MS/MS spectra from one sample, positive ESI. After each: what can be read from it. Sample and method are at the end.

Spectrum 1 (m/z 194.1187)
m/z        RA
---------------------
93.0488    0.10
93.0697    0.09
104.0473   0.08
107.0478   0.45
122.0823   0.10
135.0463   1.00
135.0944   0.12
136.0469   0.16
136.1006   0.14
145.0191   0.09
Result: Neutral losses: C3H9N to 135.0463. The ion is C11H16NO2+. This scan alone may not settle the call. Some main peaks are unassigned, so the spectrum may be mixed. RT = 357 s

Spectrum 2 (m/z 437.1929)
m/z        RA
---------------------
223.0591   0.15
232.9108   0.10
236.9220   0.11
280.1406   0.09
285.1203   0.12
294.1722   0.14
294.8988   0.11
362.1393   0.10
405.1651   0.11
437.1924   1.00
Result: Neutral losses: CH4O to 405.1651. Best ion formula, uncertain: C24H30NaO6+. This scan alone may not settle the call. RT = 359 s

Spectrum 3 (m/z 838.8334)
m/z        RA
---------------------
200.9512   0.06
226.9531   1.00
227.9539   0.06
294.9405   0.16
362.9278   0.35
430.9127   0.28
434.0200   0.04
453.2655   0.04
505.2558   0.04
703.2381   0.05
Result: Likely salt cluster ion: C12H12O24Na13+. Estimated probability 0.71. RT = 415 s

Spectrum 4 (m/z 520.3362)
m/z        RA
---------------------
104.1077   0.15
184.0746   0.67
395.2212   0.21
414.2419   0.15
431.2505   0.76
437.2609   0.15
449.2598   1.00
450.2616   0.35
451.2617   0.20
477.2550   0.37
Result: Assigned ions: 395.2212 C18H36O7P+, 184.0746 C12H10NO+, 104.1077 C5H14NO+. The ion is C26H51NO7P+. Some main peaks are unassigned, so the spectrum may be mixed. RT = 354 s

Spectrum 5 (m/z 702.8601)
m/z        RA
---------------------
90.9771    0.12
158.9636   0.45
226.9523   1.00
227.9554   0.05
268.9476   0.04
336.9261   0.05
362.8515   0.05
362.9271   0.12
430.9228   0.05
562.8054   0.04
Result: Likely salt cluster ion: C7H14O21P2Na9+. Estimated probability 0.82. RT = 419 s

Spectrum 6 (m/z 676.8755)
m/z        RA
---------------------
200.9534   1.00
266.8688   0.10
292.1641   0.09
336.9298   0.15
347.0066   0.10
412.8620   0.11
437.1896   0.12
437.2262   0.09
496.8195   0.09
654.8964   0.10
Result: Reads as inorganic or metal-containing ion. Estimated probability 0.65. RT = 369 s

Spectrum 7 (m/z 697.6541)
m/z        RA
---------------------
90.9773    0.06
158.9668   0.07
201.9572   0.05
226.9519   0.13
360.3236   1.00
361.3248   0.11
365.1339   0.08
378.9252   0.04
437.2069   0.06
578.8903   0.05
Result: The ion is C44H86N2NaO2+. This scan alone may not settle the call. Estimated probability 0.97. RT = 384 s

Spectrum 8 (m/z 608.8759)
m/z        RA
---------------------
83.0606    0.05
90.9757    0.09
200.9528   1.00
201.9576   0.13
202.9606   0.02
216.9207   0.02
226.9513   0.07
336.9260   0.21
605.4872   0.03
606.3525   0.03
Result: Reads as inorganic or metal-containing ion. Estimated probability 0.80. RT = 418 s

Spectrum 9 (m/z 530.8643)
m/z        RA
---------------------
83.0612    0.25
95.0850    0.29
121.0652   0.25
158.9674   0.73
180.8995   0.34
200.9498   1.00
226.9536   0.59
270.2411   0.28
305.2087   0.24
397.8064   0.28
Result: By mass alone: 121.0652 C8H9O+, 95.0850 C7H11+, 83.0612 C4H7N2+. RT = 404 s

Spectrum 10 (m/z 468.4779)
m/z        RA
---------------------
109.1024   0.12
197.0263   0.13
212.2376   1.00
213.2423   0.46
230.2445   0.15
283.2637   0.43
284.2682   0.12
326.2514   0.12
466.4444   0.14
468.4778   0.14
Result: Best ion formula, uncertain: C30H62NO2+. RT = 402 s

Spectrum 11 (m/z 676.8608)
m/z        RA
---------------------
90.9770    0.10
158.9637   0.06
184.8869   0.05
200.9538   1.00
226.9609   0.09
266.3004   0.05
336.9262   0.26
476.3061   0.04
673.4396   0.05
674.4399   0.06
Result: Reads as inorganic or metal-containing ion. Estimated probability 0.65. RT = 409 s

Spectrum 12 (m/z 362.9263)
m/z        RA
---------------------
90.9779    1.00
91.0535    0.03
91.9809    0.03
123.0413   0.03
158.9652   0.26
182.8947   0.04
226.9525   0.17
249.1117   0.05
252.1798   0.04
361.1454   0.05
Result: Reads as inorganic or metal-containing ion. Estimated probability 0.80. RT = 417 s

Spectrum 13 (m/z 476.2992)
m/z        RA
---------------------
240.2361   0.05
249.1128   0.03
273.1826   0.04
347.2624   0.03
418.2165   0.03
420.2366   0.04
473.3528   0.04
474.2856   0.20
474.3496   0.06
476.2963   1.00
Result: Neutral losses: C4H8 to 420.2366. Best ion formula, uncertain: C25H43NNaO6+. This scan alone may not settle the call. RT = 407 s

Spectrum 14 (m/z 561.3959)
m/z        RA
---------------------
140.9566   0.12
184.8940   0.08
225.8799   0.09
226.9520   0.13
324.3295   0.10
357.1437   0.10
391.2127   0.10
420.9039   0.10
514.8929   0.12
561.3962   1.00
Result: Best ion formula, uncertain: C28H58NaO9+. This scan alone may not settle the call. RT = 402 s

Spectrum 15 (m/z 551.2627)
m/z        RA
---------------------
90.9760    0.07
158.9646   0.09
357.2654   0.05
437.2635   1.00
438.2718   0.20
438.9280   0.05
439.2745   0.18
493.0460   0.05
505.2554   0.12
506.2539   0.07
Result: Neutral losses: CH2O2 to 505.2554. Best ion formula, uncertain: C30H40NaO8+. This scan alone may not settle the call. Estimated probability 0.67. RT = 353 s

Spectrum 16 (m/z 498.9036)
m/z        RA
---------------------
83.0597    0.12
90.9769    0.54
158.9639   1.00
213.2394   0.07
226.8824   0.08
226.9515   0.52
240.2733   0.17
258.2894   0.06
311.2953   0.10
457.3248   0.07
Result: Reads as inorganic or metal-containing ion. Estimated probability 0.80. RT = 414 s

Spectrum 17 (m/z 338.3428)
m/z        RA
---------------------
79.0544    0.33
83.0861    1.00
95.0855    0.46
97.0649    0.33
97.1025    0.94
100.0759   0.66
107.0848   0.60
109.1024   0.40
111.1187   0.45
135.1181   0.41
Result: Peaks explained: 107.0848 C8H11+, 100.0759 C5H10NO+, 97.0649 C6H9O+, 95.0855 C7H11+, 83.0861 C6H11+, 79.0544 C6H7+. Likely formula C22H43NO ([M+H]+, ion C22H44NO+). Class: Fatty Acyls. Estimated probability 0.94. RT = 379 s

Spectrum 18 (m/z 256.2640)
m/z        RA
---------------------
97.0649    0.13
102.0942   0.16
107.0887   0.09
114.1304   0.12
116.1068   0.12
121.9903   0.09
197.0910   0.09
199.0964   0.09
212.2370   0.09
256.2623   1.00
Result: The ion is C16H34NO+. This scan alone may not settle the call. RT = 415 s

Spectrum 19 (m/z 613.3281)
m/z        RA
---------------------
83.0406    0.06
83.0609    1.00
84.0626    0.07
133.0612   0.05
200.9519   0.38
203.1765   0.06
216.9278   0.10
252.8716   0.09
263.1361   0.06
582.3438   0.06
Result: Best ion formula, uncertain: C34H37N12+. This scan alone may not settle the call. Estimated probability 0.76. RT = 413 s

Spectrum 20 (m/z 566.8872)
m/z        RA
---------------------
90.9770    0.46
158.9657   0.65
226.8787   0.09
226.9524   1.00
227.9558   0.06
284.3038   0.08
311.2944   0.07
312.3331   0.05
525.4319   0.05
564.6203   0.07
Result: Reads as inorganic or metal-containing ion. Estimated probability 0.80. RT = 418 s

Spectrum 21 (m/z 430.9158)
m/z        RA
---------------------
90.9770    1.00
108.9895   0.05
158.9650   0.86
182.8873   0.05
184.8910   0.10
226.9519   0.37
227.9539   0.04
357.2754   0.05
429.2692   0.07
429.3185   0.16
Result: Likely salt cluster ion: C6H6O12Na7+. Estimated probability 0.84. RT = 411 s

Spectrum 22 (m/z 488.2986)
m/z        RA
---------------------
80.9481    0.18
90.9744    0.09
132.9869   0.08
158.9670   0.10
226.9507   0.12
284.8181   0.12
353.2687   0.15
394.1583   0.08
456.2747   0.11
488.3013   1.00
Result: Best ion formula, uncertain: C26H43NNaO6+. This scan alone may not settle the call. RT = 412 s

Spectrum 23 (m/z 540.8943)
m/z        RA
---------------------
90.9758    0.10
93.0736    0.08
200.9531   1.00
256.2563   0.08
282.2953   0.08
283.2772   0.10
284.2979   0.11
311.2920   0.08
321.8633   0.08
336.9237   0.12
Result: Reads as inorganic or metal-containing ion. This scan alone may not settle the call. Estimated probability 0.70. RT = 396 s

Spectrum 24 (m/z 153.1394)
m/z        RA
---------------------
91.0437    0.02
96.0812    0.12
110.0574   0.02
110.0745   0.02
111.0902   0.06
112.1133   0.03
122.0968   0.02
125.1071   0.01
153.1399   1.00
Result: Neutral losses: CH5N to 122.0968. Fragments: 125.1071 C7H13N2+, 122.0968 C8H12N+, 96.0812 C6H10N+. The ion is C9H17N2+. RT = 418 s

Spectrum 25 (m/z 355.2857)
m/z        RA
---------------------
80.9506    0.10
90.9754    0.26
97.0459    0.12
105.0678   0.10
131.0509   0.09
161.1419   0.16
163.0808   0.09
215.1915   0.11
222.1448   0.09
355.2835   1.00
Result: Best ion formula, uncertain: C21H39O4+. This scan alone may not settle the call. RT = 399 s

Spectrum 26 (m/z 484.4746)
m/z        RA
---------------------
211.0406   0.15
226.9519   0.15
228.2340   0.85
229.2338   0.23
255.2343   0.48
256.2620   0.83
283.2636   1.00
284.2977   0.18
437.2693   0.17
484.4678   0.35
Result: Best ion formula, uncertain: C30H62NO3+. This scan alone may not settle the call. RT = 396 s

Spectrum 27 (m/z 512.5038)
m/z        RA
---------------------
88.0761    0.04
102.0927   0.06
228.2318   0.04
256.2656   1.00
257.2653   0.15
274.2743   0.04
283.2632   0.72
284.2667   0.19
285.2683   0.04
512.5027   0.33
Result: The ion is C32H66NO3+. This scan alone may not settle the call. RT = 402 s

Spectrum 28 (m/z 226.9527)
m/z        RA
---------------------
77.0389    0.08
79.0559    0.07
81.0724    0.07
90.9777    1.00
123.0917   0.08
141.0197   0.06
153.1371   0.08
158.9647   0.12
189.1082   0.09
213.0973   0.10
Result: Likely salt cluster ion: C3H3O6Na4+. This scan alone may not settle the call. Estimated probability 0.95. RT = 416 s

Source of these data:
Mass spectrometer: maXis
Study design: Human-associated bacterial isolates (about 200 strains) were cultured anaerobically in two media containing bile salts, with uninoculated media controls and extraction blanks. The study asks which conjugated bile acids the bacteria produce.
This injection: time: 72 h anaerobic incubation; strain: Propionibacterium acnes HL050PA2; run type: medium control; extract: methanol; medium: reinforced clostridial medium with bile salts; method: polar C18 reverse phase, positive ESI, maXis Q-ToF
Title: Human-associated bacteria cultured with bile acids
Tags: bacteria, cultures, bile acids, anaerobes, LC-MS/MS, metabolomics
